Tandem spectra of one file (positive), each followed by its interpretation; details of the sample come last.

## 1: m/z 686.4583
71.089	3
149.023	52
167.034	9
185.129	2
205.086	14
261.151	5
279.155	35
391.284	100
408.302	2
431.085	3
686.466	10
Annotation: Best ion formula, uncertain: C40H64NO8+. This ion alone may not settle the call. Eluted at 705 s.

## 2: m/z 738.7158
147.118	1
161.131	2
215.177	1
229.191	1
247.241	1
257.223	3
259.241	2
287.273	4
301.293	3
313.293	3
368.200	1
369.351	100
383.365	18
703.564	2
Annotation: Peaks explained: 383.365 C28H47+, 369.351 C27H45+, 287.273 C21H35+. Tentatively the lipid CE 23:1 (C50H88O2, [M+NH4]+). Eluted at 706 s.

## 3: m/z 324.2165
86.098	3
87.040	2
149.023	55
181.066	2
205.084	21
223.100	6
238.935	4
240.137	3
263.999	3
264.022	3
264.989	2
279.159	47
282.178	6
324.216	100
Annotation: Best ion formula, uncertain: C18H30NO4+. The call may need more than this one scan. Eluted at 734 s.
Chance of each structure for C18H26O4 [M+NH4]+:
Dipentyl phthalate, CCCCCOC(=O)c1ccccc1C(=O)OCCCCC: 0.21
other: 0.79

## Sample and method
Organism or sample type: Homo sapiens
Study design: Lipidomics of HuH-7_Lok liver cells with stable overexpression of NAFLD-associated genes (TM6SF2 wild type and E167K variant) or antisense knockdown, grown in delipidated serum medium and loaded with oleic acid. The design compares variant and wild-type overexpression with vector controls, and knockdown with scrambled controls.
Dose: 200 uM
Treatment: BSA-oleic acid
Time: 24 hours
Strain: HuH-7_Lok
Genotype: TM6SF2 wild type overexpression
Medium: delipidated serum DMEM
Method: positive mode QTOF
Material: cells
Title: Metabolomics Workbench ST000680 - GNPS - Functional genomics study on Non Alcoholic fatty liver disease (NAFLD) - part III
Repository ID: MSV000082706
